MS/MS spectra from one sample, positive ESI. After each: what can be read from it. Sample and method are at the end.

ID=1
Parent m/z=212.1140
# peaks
{74.079, 97}
{76.094, 73}
{88.058, 114}
{89.097, 999} C5H13O+
{91.054, 58}
{108.081, 88}
{120.103, 58}
{136.106, 76}
{145.078, 102}
{148.126, 128}
//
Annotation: Tentative composition C8H14N5O2+. Another ion of the same compound would help confirm this. Retention time: 858 s.

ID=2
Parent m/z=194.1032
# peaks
{58.065, 243} C3H8N+
{89.097, 134}
{107.049, 112}
{135.044, 999}
{135.122, 143}
{148.112, 61}
{176.070, 43}
//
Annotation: Ion formula C8H12N5O+; adduct and structure open. A better scan would help confirm this. Retention time: 887 s.

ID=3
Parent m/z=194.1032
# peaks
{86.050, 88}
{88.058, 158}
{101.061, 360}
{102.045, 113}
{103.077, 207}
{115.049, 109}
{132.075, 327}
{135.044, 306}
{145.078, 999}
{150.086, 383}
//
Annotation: Ion formula C8H12N5O+; adduct and structure open. A better scan would help confirm this. Some main peaks are unassigned, so the spectrum may be mixed. Retention time: 823 s.

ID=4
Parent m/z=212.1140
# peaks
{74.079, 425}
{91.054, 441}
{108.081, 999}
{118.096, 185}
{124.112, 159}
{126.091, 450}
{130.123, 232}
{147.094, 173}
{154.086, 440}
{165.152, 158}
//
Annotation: Tentative composition C8H14N5O2+. Another ion of the same compound would help confirm this. Retention time: 748 s.

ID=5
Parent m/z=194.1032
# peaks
{58.065, 215} C3H8N+
{103.069, 98}
{107.049, 79}
{118.032, 99}
{118.096, 208}
{130.059, 239}
{135.044, 999}
{145.078, 79}
{147.094, 185}
{148.112, 96}
//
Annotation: Tentative composition C8H12N5O+. This spectrum alone may not be enough to confirm it. Retention time: 704 s.

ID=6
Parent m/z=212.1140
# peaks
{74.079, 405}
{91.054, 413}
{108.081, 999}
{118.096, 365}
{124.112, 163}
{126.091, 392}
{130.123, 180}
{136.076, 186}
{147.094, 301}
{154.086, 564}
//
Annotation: Tentative composition C8H14N5O2+. Another ion of the same compound would help confirm this. Retention time: 762 s.

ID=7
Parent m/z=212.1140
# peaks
{76.094, 216}
{88.058, 106}
{89.098, 999} C5H13O+
{91.054, 51}
{101.061, 50} C5H9O2+
{108.081, 76}
{132.075, 45}
{136.106, 116}
{145.078, 106}
{148.126, 128}
//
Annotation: Tentative composition C8H14N5O2+. Another ion of the same compound would help confirm this. Retention time: 852 s.

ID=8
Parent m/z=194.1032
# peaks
{58.065, 249} C3H8N+
{59.060, 59} C2H7N2+
{74.079, 52}
{88.058, 658}
{89.042, 89}
{106.068, 152}
{107.049, 112}
{135.044, 999}
{135.067, 81} C6H7N4+
{176.070, 51}
//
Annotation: Ion formula C8H12N5O+; adduct and structure open. A better scan would help confirm this. Retention time: 809 s.

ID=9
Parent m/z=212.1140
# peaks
{72.081, 185} C4H10N+
{89.097, 999} C5H13O+
{91.054, 494}
{108.081, 907}
{109.065, 162}
{126.091, 588}
{130.123, 252}
{136.076, 189}
{136.106, 187}
{154.086, 554}
//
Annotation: Tentative composition C8H14N5O2+. Another ion of the same compound would help confirm this. Retention time: 955 s.

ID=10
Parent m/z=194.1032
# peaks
{58.065, 245} C3H8N+
{87.091, 123}
{88.058, 540}
{88.094, 115}
{107.049, 132}
{118.032, 70}
{135.044, 999}
{135.067, 336} C6H7N4+
{176.070, 59}
{177.068, 122}
//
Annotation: Tentative composition C8H12N5O+. This spectrum alone may not be enough to confirm it. Retention time: 783 s.

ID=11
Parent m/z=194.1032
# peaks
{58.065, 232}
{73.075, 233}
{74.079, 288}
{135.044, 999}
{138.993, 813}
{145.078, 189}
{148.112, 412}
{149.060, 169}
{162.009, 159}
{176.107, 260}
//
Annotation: Tentative composition C8H12N5O+. This spectrum alone may not be enough to confirm it. Some main peaks are unassigned, so the spectrum may be mixed. Retention time: 630 s.

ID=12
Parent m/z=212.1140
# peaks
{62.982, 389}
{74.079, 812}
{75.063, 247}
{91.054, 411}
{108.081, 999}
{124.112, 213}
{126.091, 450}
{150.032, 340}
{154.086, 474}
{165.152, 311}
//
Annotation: Tentative composition C8H14N5O2+. Another ion of the same compound would help confirm this. Retention time: 740 s.

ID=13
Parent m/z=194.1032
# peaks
{58.065, 210} C3H8N+
{73.075, 898} C3H9N2+
{74.078, 999}
{107.049, 92}
{135.044, 857}
{148.112, 44}
{176.070, 51}
//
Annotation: Ion formula C8H12N5O+; adduct and structure open. A better scan would help confirm this. Retention time: 718 s.

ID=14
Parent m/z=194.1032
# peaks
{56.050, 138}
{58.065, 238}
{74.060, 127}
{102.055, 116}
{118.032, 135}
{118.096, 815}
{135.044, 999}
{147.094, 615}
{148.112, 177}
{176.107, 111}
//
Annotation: Tentative composition C7H16NO5+. This spectrum alone may not be enough to confirm it. Some main peaks are unassigned, so the spectrum may be mixed. Retention time: 682 s.

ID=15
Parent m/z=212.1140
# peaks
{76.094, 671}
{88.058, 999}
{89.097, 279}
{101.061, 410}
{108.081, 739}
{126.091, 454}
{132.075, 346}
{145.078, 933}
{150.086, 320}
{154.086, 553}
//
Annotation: Tentative composition C8H14N5O2+. Another ion of the same compound would help confirm this. Retention time: 845 s.

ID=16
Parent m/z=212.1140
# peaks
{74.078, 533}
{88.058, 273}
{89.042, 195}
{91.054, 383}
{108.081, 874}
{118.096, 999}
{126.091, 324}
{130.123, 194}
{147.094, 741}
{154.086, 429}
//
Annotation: Tentative composition C8H14N5O2+. Another ion of the same compound would help confirm this. Retention time: 755 s.

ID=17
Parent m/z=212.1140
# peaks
{74.079, 992}
{83.085, 224}
{88.058, 630}
{91.054, 706}
{108.081, 999}
{124.112, 277}
{126.091, 477}
{130.123, 277}
{135.067, 193} C6H7N4+
{154.086, 641}
//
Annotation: Tentative composition C8H14N5O2+. Another ion of the same compound would help confirm this. Retention time: 726 s.

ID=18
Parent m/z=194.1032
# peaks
{58.065, 245} C3H8N+
{86.087, 75}
{87.091, 160}
{88.094, 139}
{107.049, 121}
{118.032, 47}
{130.105, 62}
{135.044, 999}
{148.112, 51}
{176.070, 60}
//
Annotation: Ion formula C8H12N5O+; adduct and structure open. A better scan would help confirm this. Retention time: 776 s.

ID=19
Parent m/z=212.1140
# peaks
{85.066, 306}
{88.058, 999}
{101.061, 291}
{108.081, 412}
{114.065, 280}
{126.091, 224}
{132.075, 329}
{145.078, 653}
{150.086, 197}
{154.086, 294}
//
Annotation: Tentative composition C8H14N5O2+. Another ion of the same compound would help confirm this. Some main peaks are unassigned, so the spectrum may be mixed. Retention time: 837 s.

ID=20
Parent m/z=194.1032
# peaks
{58.065, 238} C3H8N+
{89.097, 68}
{107.049, 111}
{118.032, 46}
{135.044, 999}
{148.112, 66}
{176.070, 42}
//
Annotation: Tentative composition C8H12N5O+. A better scan would help confirm this. Retention time: 961 s.

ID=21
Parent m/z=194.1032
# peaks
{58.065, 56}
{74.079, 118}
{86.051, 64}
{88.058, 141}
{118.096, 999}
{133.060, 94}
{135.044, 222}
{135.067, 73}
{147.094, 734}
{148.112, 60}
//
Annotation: Tentative composition C8H12N5O+. This spectrum alone may not be enough to confirm it. Some main peaks are unassigned, so the spectrum may be mixed. Retention time: 675 s.

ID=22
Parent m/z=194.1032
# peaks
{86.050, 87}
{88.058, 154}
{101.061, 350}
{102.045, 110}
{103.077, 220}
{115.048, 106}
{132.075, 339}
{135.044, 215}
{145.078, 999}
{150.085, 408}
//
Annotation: Ion formula C8H12N5O+; adduct and structure open. A better scan would help confirm this. Some main peaks are unassigned, so the spectrum may be mixed. Retention time: 829 s.

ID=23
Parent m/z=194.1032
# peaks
{56.050, 97} C3H6N+
{58.065, 253} C3H8N+
{74.060, 76} C3H8NO+
{102.055, 87}
{107.049, 90}
{118.096, 270}
{135.044, 999}
{147.094, 233}
{148.112, 128}
{176.107, 89}
//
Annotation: Tentative composition C8H12N5O+. This spectrum alone may not be enough to confirm it. Retention time: 697 s.

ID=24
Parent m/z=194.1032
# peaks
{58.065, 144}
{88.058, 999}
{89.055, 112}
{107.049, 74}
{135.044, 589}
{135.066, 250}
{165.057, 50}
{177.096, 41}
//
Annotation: Tentative composition C8H12N5O+. This spectrum alone may not be enough to confirm it. Some main peaks are unassigned, so the spectrum may be mixed. Retention time: 789 s.

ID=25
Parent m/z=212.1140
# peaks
{89.097, 999} C5H13O+
{91.054, 417}
{108.081, 832}
{124.112, 162}
{126.091, 399}
{130.123, 247}
{135.122, 155}
{136.076, 150}
{136.106, 227}
{154.086, 486}
//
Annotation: Tentative composition C8H14N5O2+. Another ion of the same compound would help confirm this. Retention time: 948 s.

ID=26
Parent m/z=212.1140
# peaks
{88.058, 102}
{89.098, 999} C5H13O+
{91.054, 98}
{108.081, 155}
{126.091, 88}
{130.123, 73}
{136.106, 103}
{145.078, 112}
{148.126, 149}
{154.086, 103}
//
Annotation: Tentative composition C8H14N5O2+. Another ion of the same compound would help confirm this. Retention time: 865 s.

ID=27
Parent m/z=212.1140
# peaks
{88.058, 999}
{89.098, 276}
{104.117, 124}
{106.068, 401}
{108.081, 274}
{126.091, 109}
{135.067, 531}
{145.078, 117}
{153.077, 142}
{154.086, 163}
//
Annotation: Tentative composition C8H14N5O2+. Another ion of the same compound would help confirm this. Some main peaks are unassigned, so the spectrum may be mixed. Retention time: 817 s.

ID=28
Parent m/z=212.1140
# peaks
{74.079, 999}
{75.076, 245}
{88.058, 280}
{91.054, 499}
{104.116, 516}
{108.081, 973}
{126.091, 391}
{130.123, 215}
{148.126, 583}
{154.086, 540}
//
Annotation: Tentative composition C8H14N5O2+. Another ion of the same compound would help confirm this. Retention time: 770 s.

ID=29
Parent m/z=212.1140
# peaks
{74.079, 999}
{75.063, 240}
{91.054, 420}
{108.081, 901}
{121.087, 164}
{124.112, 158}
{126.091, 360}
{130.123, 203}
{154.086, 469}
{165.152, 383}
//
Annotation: Tentative composition C8H14N5O2+. Another ion of the same compound would help confirm this. Retention time: 733 s.

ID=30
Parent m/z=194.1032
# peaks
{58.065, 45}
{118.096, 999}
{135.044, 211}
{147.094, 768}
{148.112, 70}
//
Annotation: Tentative composition C8H12N5O+. This spectrum alone may not be enough to confirm it. Some main peaks are unassigned, so the spectrum may be mixed. Retention time: 668 s.

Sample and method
The study covers: Mus musculus, Saccharomyces cerevisiae
Acquired on: Q Exactive Plus
Preparation in this study: Q Exactive Plus LC-MS, positive mode full-scan MS1.
Method: positive mode
Title: Raw data files for NetID manuscript
